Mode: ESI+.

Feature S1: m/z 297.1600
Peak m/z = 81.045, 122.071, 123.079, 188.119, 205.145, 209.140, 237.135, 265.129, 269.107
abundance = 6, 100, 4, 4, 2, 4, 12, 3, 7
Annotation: Small ions: 122.071 C6H8N3+, 81.045 C4H5N2+. RT 1.0 min.

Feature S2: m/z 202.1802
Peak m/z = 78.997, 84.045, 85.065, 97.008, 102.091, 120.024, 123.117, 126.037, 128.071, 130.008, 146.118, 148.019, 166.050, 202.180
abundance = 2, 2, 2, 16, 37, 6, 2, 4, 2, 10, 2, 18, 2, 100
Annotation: The ion is C11H24NO2+. RT 0.9 min.

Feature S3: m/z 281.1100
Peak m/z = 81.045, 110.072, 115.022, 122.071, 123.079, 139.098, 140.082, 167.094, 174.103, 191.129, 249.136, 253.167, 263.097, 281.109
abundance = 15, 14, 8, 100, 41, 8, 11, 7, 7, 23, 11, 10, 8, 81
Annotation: Formula candidates: C8H17N4O7+ (score 0.54, explains 52%). If right, neutral C8H16N4O7, [M+H]+. If C8H17N4O7+: assigned ions: 167.094 C7H11N4O+, 140.082 C6H10N3O+, 139.098 C6H11N4+, 122.071 C6H8N3+, 110.072 C5H8N3+, 81.045 C4H5N2+. RT 0.9 min.

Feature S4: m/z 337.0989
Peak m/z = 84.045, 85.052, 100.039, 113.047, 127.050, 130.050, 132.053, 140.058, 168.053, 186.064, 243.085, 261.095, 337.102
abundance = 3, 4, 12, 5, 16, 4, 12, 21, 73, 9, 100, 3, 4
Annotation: Small ions: 127.050 C5H7N2O2+, 100.039 C4H6NO2+. RT 0.9 min.

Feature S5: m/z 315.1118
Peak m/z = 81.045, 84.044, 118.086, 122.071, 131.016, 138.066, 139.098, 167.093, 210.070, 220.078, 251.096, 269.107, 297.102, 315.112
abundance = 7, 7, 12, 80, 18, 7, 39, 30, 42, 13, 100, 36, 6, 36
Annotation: Tentative composition C12H19N4O4S+. RT 0.9 min.
Candidates for C12H18N4O4S [M+H]+, with the chance of each: CC(=C(CCO)S(=O)O)N(C=O)Cc1cnc(C)nc1N: 0.12; other: 0.88
Assigned peaks: 81.045 = C4H5N2+; 84.044 = C4H6NO+; 118.086 = C5H12NO2+; 122.071 = C6H8N3+; 131.016 = C5H7O2S+; 138.066 = C6H8N3O+; 139.098 = C6H11N4+; 167.093 = C7H11N4O+; 210.070 = C9H12N3OS+; 220.078 = C10H12N4S+•; 251.096 = C11H15N4OS+ (loss of CH2O2 + H2O); 269.107 = C11H17N4O2S+ (loss of CH2O2); 297.102 = C12H17N4O3S+ (loss of H2O); 315.112 = C12H19N4O4S+ precursor

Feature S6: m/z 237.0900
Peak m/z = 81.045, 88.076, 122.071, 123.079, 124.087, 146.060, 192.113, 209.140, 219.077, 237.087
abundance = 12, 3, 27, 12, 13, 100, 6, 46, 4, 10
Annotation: Tentative composition C11H13N2O4+. RT 0.9 min.
Candidates for C11H12N2O4 [M+H]+, with the chance of each: Formylkynurenine, NC(CC(=O)c1ccccc1NC=O)C(=O)O: 0.14; 3-(3-hydroxy-2-oxo-2,3-dihydro-1H-indol-3-yl)-alanine, NC(CC1(O)C(=O)Nc2ccccc21)C(=O)O: 0.05; 4-(2-aminophenyl)-2-formamido-4-oxobutanoic acid, Nc1ccccc1C(=O)CC(NC=O)C(=O)O: 0.03; other: 0.78
Assigned peaks: 81.045 = C4H5N2+; 146.060 = C9H8NO+ (loss of C2H5NO3); 237.087 = C11H13N2O4+ precursor

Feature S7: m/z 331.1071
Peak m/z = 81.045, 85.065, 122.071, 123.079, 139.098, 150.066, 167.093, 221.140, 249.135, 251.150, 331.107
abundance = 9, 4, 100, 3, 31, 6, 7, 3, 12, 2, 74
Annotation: Tentative composition C12H19N4O5S+. RT 0.9 min.
Candidates for C12H18N4O5S [M+H]+, with the chance of each: CC(=C(CCO)S(=O)(=O)O)N(C=O)Cc1cnc(C)nc1N: 0.13; other: 0.87
Assigned peaks: 81.045 = C4H5N2+; 85.065 = C5H9O+; 122.071 = C6H8N3+; 139.098 = C6H11N4+; 150.066 = C7H8N3O+; 167.093 = C7H11N4O+; 249.135 = C12H17N4O2+ (loss of H2O3S); 331.107 = C12H19N4O5S+ precursor

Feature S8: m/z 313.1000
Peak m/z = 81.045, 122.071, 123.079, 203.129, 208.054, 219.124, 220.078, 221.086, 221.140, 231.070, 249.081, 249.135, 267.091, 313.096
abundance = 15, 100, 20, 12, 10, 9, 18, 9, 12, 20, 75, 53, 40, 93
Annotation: Reads as metal adduct ion. RT 0.9 min.

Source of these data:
Organism: Pseudo-nitzschia delicatissima
Acquired on: Q-Exactive
Extract: unfiltered
Material: culture dissolved organic matter
Data set: Pseudonitzschia Metabolomes
Tags: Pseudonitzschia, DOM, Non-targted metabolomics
